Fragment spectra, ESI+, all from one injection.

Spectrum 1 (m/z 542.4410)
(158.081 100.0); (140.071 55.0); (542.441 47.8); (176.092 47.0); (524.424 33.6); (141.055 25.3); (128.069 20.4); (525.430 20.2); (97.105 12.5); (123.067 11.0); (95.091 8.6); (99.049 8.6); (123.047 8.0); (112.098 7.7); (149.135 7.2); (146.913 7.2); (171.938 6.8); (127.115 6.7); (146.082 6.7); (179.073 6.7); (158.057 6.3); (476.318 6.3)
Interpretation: Tentative formulas, best first: C31H60NO6+, score 0.54. If C31H60NO6+: fragment formulas: 176.092 C7H14NO4+, 158.081 C7H12NO3+, 141.055 C7H9O3+. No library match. Elutes at 8.5 min.

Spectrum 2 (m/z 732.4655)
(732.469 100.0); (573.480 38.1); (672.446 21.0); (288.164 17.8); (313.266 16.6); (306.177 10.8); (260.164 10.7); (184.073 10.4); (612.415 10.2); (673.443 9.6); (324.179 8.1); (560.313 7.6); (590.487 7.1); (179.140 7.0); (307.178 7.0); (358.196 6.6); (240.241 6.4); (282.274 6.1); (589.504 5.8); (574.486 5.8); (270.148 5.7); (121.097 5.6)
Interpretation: Losses from the precursor: C2H4O2 to 672.446. No confident formula. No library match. Elutes at 8.3 min.

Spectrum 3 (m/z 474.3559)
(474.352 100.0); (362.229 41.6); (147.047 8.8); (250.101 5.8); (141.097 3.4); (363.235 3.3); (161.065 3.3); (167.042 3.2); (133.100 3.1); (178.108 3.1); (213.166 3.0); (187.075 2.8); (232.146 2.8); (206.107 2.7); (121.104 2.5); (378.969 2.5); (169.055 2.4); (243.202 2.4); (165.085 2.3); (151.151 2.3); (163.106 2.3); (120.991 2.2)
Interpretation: Tentative composition C29H48NO4+. Estimated probability 0.83. Elutes at 8.4 min.
Peak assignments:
- 133.100 = C10H13+
- 178.108 = C7H16NO4+
- 187.075 = C12H11O2+
- 362.229 = C21H32NO4+ loss of C8H16
- 474.352 = precursor

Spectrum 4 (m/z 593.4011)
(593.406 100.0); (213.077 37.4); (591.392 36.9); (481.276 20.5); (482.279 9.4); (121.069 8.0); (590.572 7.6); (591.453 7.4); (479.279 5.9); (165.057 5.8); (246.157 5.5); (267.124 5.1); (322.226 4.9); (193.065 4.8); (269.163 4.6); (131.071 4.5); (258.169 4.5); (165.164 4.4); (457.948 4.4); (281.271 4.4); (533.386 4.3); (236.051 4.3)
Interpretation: Composition C32H58NaO8+; not identified further. This scan alone may not settle the call. Elutes at 8.7 min.

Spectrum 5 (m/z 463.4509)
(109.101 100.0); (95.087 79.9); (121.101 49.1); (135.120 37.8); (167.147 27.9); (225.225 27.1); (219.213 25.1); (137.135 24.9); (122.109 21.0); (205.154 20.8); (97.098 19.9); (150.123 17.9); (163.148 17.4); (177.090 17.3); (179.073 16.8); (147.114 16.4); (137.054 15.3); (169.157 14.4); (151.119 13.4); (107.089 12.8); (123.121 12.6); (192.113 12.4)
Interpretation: Tentative formulas, best first: C31H59O2+, score 0.58. If C31H59O2+: assigned ions: 169.157 C11H21O+, 163.148 C12H19+, 121.101 C9H13+, 109.101 C8H13+, 95.087 C7H11+. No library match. Elutes at 9.1 min.

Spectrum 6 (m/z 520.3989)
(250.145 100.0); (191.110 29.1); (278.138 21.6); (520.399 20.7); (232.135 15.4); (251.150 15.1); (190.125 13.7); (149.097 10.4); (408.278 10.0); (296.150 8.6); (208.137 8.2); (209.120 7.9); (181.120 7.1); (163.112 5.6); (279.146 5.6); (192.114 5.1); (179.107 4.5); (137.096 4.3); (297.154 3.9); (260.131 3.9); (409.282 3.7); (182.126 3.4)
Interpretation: Small ions: 163.112 C11H15O+, 149.097 C10H13O+. No confident formula. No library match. Elutes at 8.8 min.

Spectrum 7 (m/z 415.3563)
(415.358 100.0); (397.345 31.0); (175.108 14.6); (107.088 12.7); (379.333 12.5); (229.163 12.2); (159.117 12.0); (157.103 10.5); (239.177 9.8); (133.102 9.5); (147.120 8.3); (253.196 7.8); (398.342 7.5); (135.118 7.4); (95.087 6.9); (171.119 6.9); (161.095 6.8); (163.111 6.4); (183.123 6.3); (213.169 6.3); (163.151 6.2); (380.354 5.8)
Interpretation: Composition C28H47O2+; not identified further. Elutes at 8.4 min.

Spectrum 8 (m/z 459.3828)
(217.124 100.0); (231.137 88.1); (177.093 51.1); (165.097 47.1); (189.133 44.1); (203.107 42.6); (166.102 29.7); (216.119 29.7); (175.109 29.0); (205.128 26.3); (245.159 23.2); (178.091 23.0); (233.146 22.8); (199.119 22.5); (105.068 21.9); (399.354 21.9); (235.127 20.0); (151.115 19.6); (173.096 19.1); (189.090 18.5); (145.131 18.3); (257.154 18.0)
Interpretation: Tentative composition C30H51O3+. Much of the strong signal is not assigned to this ion. Elutes at 9.1 min.

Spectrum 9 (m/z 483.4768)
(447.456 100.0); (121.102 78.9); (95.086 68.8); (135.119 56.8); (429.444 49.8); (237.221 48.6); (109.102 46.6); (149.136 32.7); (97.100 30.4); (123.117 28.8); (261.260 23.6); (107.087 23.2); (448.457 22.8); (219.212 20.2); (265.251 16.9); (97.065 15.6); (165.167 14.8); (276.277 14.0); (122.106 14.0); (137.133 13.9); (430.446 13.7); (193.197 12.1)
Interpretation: Losses from the precursor: 2 H2O to 447.456, 3 H2O to 429.444. Tentative formulas, best first: C31H63O3+, score 0.62. Top candidate: [M+H]+ of C31H62O3. If C31H63O3+: assigned ions: 447.456 C31H59O+, 429.444 C31H57+, 265.251 C18H33O+, 237.221 C16H29O+, 137.133 C10H17+, 123.117 C9H15+, 121.102 C9H13+, 107.087 C8H11+, 97.100 C7H13+, 97.065 C6H9O+, 95.086 C7H11+. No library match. Elutes at 8.9 min.

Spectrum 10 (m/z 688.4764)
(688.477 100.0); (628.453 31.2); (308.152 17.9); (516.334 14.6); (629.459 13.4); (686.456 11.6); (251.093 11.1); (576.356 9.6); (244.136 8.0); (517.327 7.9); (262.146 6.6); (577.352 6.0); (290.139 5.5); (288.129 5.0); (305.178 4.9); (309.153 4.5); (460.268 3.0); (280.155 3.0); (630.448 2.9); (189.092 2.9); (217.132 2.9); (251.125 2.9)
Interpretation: Losses from the precursor: C2H4O2 to 628.453. No confident formula. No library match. Elutes at 8.8 min.

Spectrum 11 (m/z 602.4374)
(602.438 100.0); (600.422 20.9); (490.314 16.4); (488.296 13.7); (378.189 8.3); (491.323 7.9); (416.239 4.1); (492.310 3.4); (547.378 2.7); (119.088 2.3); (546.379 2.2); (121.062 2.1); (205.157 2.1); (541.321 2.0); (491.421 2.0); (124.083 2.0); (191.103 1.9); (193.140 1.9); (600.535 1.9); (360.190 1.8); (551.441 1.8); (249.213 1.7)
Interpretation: Tentative composition C34H61NNaO6+. Estimated probability 0.58. Elutes at 8.9 min.
Peak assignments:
- 121.062 = C6H10NaO+
- 191.103 = C10H16NaO2+
- 378.189 = C18H29NNaO6+
- 416.239 = C22H35NNaO5+ loss of C12H26O
- 488.296 = C26H43NNaO6+ loss of C8H18
- 490.314 = C26H45NNaO6+ loss of C8H16
- 491.421 = C33H56NaO+ loss of CH5NO5
- 546.379 = C30H53NNaO6+ loss of C4H8
- 602.438 = precursor

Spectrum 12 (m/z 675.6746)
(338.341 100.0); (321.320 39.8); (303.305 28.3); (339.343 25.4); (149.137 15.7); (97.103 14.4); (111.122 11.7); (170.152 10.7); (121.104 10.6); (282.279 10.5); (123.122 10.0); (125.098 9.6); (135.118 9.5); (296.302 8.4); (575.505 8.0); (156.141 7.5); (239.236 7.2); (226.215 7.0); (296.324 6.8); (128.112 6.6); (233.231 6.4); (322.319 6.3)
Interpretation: Tentative composition C44H87N2O2+. This scan alone may not settle the call. Estimated probability 0.85. Elutes at 8.5 min.
Peak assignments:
- 170.152 = C10H20NO+
- 226.215 = C14H28NO+
- 239.236 = C16H31O+
- 282.279 = C18H36NO+
- 303.305 = C22H39+
- 338.341 = C22H44NO+

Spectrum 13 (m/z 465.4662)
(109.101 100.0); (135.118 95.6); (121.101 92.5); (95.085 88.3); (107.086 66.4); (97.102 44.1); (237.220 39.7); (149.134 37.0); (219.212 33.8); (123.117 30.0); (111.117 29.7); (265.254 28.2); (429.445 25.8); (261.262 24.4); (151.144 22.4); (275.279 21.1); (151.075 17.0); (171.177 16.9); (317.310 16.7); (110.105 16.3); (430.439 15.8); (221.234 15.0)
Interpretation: A weak lead: FA 30:1 methyl ester, C31H60O2, [M+H]+. Estimated probability 0.58. Elutes at 9.0 min.
Peak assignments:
- 95.085 = C7H11+
- 97.102 = C7H13+
- 107.086 = C8H11+
- 109.101 = C8H13+
- 111.117 = C8H15+
- 121.101 = C9H13+
- 123.117 = C9H15+
- 219.212 = C16H27+
- 237.220 = C16H29O+
- 265.254 = C18H33O+
- 429.445 = C31H57+ loss of 2 H2O

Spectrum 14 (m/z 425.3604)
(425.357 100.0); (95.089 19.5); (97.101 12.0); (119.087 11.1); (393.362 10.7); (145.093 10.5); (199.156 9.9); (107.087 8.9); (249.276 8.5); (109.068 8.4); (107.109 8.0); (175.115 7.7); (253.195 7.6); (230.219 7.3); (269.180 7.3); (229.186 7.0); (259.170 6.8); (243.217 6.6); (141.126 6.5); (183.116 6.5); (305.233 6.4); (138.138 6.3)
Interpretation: Small ions: 97.101 C7H13+. No confident formula. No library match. Elutes at 8.7 min.

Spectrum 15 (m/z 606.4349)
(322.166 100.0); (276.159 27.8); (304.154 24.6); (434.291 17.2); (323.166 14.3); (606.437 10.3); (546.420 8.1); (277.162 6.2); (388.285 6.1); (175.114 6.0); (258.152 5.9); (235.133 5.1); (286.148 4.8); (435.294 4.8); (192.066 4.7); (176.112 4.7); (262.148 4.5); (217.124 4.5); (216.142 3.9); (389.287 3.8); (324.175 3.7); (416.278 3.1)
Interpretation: Tentative formulas, best first: C32H64NO7S+, score 0.20. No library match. Elutes at 8.7 min.

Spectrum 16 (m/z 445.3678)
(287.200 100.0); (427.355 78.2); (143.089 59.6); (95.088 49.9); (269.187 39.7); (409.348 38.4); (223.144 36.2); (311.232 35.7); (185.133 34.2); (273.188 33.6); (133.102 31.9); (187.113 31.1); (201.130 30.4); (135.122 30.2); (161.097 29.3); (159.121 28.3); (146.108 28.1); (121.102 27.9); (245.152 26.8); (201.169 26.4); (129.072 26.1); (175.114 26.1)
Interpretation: Tentative composition C29H49O3+. Much of the strong signal is not assigned to this ion. Elutes at 8.3 min.

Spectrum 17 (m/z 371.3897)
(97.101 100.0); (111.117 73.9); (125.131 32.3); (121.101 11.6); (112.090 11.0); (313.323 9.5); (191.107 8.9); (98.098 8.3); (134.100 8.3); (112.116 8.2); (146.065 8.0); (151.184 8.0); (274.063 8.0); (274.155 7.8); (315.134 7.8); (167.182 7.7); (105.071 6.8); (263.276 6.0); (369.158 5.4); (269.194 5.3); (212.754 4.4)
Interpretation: Tentative formulas, best first: C24H51O2+, score 0.53. Top candidate: [M+H]+ of C24H50O2. If C24H51O2+: fragment formulas: 125.131 C9H17+, 111.117 C8H15+, 97.101 C7H13+. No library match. Elutes at 8.6 min.

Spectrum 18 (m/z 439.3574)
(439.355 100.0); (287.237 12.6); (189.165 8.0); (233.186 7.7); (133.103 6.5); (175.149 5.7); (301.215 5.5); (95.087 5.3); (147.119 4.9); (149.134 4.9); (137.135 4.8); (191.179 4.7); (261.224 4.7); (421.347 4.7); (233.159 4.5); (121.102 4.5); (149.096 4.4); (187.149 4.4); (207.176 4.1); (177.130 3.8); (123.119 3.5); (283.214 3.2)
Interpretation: Losses from the precursor: H2O to 421.347. Small ions: 121.102 C9H13+. No confident formula. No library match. Elutes at 8.3 min.

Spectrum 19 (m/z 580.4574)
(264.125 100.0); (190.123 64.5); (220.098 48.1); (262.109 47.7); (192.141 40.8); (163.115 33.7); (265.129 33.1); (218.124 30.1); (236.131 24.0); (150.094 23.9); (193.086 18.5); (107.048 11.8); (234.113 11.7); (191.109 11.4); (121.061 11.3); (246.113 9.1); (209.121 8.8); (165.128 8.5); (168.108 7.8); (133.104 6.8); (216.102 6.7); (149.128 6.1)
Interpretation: Tentative composition C34H62NO6+. Another ion of the same compound would help confirm this. Elutes at 8.9 min.

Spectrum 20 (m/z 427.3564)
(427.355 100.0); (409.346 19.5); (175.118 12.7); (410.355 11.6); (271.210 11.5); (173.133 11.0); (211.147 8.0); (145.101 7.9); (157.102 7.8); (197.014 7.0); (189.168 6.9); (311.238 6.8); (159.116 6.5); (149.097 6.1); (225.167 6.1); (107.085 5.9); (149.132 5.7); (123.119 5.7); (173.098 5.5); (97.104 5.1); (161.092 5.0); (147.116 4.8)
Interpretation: Composition C29H47O2+; not identified further. Elutes at 8.5 min.

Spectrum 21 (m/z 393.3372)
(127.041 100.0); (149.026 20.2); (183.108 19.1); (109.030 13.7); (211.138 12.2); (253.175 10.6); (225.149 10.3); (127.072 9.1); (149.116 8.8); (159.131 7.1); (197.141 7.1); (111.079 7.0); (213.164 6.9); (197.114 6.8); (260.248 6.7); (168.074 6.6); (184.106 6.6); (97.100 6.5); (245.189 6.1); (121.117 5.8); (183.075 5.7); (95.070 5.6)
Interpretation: Small ions: 149.116 C7H17O3+, 97.100 C7H13+. No confident formula. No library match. Elutes at 8.8 min.

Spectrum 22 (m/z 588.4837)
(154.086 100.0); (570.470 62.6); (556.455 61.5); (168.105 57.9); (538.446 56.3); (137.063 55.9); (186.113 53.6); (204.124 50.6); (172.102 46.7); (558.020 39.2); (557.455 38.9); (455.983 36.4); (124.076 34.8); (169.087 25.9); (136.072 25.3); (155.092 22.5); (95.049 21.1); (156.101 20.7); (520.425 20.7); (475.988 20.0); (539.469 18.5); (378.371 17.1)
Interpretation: Tentative composition C33H66NO7+. Estimated probability 0.58. Elutes at 8.6 min.
Peak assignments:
- 95.049 = C6H7O+
- 124.076 = C7H10NO+
- 154.086 = C8H12NO2+
- 156.101 = C8H14NO2+
- 186.113 = C9H16NO3+
- 204.124 = C9H18NO4+
- 378.371 = C25H48NO+
- 538.446 = C32H60NO5+ loss of CH6O2
- 556.455 = C32H62NO6+ loss of CH4O
- 570.470 = C33H64NO6+ loss of H2O

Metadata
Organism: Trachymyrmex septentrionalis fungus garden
MS platform: maXis
Extract: DCM:MeOH 2:1
Method: C18 UHPLC, maXis Q-TOF ESI
Material: fungus garden
Study: 20180213 NSF FGA metadata MassIVE
